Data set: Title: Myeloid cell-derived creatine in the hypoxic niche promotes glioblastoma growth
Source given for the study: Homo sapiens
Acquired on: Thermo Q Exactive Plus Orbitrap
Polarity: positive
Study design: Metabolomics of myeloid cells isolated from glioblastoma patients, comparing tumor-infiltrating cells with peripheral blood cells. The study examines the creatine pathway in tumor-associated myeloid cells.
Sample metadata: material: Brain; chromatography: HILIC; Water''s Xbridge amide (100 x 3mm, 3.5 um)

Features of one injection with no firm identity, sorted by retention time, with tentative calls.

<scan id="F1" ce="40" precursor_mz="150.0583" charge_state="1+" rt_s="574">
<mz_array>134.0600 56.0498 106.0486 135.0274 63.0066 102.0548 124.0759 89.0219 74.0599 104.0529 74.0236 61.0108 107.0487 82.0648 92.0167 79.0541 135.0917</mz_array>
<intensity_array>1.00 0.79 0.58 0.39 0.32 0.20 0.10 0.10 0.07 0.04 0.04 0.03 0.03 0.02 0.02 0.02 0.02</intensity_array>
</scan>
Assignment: The ion is C5H12NO2S+. Much of the strong signal is not assigned to this ion.

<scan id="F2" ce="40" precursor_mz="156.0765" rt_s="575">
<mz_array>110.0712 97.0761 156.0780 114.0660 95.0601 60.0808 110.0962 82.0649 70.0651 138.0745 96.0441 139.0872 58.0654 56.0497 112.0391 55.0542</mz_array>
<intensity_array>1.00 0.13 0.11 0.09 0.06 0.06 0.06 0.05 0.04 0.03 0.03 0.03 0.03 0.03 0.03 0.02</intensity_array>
<ion>"C5H8N3+ histidine immonium" "C5H9N2+" "precursor" "C4H8N3O+" "C5H7N2+" "C3H10N+" "" "C5H8N+" "" "" "" "" "" "" "" ""</ion>
</scan>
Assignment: [M+H]+ of C6H9N3O2, probably histidine, NC(Cc1c[nH]cn1)C(=O)O.
Chance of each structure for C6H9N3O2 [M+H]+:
- histidine, NC(Cc1c[nH]cn1)C(=O)O, p=0.84
- none of these, p=0.16

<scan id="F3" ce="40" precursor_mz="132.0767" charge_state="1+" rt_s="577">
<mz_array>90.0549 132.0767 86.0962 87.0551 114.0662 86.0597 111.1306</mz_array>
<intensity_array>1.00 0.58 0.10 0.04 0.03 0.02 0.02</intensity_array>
<ion>"C3H8NO2+" "precursor" "" "" "" "" ""</ion>
</scan>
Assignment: [M+H]+ of C4H9N3O2, probably Creatine, CN(CC(=O)O)C(=N)N.
Chance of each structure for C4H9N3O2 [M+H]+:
- Creatine, CN(CC(=O)O)C(=N)N, p=0.89
- none of these, p=0.11

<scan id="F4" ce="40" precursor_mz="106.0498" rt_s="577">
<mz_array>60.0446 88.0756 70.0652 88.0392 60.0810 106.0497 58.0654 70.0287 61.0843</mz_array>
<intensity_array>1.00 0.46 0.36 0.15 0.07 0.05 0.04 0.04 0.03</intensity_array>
<ion>"C2H6NO+" "" "" "C3H6NO2+" "" "precursor" "" "" ""</ion>
</scan>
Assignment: [M+H]+ of C3H7NO3; a weak lead is SERINE, NC(CO)C(=O)O or something close to it. The spectrum may be mixed.
Chance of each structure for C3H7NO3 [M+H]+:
- SERINE, NC(CO)C(=O)O, p=0.42
- none of these, p=0.58

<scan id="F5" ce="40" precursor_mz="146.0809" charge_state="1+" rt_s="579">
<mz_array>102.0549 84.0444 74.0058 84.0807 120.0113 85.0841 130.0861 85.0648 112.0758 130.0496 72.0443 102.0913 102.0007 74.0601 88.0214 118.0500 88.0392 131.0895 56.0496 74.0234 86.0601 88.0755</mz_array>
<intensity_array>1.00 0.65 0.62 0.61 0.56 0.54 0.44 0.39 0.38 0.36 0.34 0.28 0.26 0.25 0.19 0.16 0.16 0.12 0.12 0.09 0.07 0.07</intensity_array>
<ion>"C4H8NO2+" "C4H6NO+" "" "C5H10N+" "" "" "" "C5H9O+" "" "C5H8NO3+" "C3H6NO+" "C5H12NO+" "" "C3H8NO+" "" "C4H8NO3+" "C3H6NO2+" "" "C3H6N+" "C2H4NO2+" "C4H8NO+" "C4H10NO+"</ion>
</scan>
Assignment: Best ion formula, uncertain: C6H12NO3+.

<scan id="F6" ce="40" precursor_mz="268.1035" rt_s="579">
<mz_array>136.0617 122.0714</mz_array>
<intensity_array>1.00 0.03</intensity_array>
<ion>"C5H6N5+" ""</ion>
</scan>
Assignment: [M+H]+ of C10H13N5O4; a weak lead is Adenosine, Nc1ncnc2c1ncn2C1OC(CO)C(O)C1O or something close to it.
Chance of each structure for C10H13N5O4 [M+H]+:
- Adenosine, Nc1ncnc2c1ncn2C1OC(CO)C(O)C1O, p=0.38
- none of these, p=0.62

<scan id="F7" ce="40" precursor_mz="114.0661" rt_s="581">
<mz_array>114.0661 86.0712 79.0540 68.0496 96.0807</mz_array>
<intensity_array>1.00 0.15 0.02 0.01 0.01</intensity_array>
<ion>"precursor" "C3H8N3+" "" "" ""</ion>
</scan>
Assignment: Ion C4H8N3O+, likely [M+H]+ of C4H7N3O; structure open.
Chance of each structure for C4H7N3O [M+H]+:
- Creatinine, CN1CC(=O)NC1=N, p=0.11
- none of these, p=0.89

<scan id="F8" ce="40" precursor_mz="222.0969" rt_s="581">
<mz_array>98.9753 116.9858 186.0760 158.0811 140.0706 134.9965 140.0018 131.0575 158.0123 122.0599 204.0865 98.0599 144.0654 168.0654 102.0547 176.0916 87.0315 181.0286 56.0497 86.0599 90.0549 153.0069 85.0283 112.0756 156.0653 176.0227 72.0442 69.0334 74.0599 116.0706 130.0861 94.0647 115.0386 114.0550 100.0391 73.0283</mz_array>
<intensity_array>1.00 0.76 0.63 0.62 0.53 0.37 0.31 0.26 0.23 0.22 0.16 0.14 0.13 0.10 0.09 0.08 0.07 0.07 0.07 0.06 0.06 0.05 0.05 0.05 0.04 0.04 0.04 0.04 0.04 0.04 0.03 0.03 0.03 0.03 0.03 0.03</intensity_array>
<ion>"" "" "C8H12NO4+" "C7H12NO3+" "C7H10NO2+" "" "" "" "" "C7H8NO+" "C8H14NO5+" "C5H8NO+" "C6H10NO3+" "C8H10NO3+" "C4H8NO2+" "C7H14NO4+" "" "" "C3H6N+" "C4H8NO+" "C3H8NO2+" "" "C4H5O2+" "C6H10NO+" "C7H10NO3+" "" "C3H6NO+" "" "" "" "" "" "" "" "" ""</ion>
</scan>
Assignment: Ion C8H16NO6+, likely [M+H]+ of C8H15NO6; structure open. The call may need more than this one scan.

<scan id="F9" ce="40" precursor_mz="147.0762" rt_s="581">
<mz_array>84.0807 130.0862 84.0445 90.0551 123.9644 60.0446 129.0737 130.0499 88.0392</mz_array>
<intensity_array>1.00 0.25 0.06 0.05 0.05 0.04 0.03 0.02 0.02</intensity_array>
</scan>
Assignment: The ion is C5H11N2O3+. The spectrum may be mixed.

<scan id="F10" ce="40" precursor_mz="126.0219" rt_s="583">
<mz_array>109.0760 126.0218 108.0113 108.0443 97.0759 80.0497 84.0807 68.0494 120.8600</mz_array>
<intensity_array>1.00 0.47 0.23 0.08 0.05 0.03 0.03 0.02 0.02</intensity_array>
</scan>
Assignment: The ion is C2H8NO3S+.

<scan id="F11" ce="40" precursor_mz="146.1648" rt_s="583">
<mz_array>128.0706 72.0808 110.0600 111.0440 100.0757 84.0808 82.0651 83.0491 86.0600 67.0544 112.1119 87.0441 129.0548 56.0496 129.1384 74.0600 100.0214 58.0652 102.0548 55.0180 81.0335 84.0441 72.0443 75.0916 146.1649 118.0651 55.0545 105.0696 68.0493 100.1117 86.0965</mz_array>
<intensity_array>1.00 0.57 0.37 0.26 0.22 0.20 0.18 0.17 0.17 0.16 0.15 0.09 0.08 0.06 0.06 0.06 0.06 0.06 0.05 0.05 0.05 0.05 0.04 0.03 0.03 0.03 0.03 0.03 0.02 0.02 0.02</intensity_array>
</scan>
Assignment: The ion is C7H20N3+. Much of the strong signal is not assigned to this ion.

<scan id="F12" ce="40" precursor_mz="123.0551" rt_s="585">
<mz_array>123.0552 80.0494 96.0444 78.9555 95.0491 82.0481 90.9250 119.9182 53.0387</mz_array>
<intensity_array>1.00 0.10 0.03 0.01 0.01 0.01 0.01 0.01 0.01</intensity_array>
<ion>"precursor" "C5H6N+" "C5H6NO+" "" "" "" "" "" "C4H5+"</ion>
</scan>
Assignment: [M+H]+ of C6H6N2O; a weak lead is Nicotinamide, NC(=O)c1cccnc1 or something close to it.
Chance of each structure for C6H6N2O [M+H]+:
- Nicotinamide, NC(=O)c1cccnc1, p=0.43
- Isonicotinamide, NC(=O)c1ccncc1, p=0.05
- none of these, p=0.52

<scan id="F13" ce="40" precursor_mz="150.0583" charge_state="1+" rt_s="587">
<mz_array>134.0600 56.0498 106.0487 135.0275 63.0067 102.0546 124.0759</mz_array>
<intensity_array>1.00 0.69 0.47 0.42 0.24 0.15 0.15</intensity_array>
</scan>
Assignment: The ion is C5H12NO2S+. Much of the strong signal is not assigned to this ion.

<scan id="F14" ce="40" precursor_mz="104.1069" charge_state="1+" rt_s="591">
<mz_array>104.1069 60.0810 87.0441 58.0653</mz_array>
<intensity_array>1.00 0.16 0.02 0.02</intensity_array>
<ion>"precursor" "C3H10N+" "" "C3H8N+"</ion>
</scan>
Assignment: [M]+ of C5H14NO; a weak lead is Choline, C[N+](C)(C)CCO or something close to it.
Chance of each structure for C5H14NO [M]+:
- Choline, C[N+](C)(C)CCO, p=0.46
- none of these, p=0.54

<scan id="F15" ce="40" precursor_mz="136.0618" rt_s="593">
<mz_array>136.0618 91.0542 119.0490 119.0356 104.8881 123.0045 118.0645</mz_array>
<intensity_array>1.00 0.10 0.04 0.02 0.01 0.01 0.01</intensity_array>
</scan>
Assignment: The ion is C5H6N5+. May be an in-source fragment. The spectrum may be mixed.

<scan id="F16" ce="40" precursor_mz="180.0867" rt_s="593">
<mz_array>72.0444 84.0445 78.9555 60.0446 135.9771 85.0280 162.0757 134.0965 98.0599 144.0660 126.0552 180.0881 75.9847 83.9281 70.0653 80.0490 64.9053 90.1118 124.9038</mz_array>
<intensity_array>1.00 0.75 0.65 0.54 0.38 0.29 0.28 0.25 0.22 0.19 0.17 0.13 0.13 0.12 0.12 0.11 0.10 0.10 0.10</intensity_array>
<ion>"C3H6NO+" "C4H6NO+" "" "C2H6NO+" "" "C4H5O2+" "C6H12NO4+" "" "C5H8NO+" "C6H10NO3+" "C6H8NO2+" "precursor" "" "" "C4H8N+" "C5H6N+" "" "" ""</ion>
</scan>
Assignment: Ion C6H14NO5+, likely [M+H]+ of C6H13NO5; structure open. The spectrum may be mixed.
Chance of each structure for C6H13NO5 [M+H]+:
- Glucosamine, NC1C(O)OC(CO)C(O)C1O, p=0.29
- Nojirimycin, OCC1NC(O)C(O)C(O)C1O, p=0.08
- 3-amino-3-deoxy-glucopyranose, NC1C(O)C(O)OC(CO)C1O, p=0.08
- 2-amino-3,4,5,6-tetrahydroxyhexanal, NC(C=O)C(O)C(O)C(O)CO, p=0.06
- Kanosamine, NC(C(O)C=O)C(O)C(O)CO, p=0.03
- none of these, p=0.46
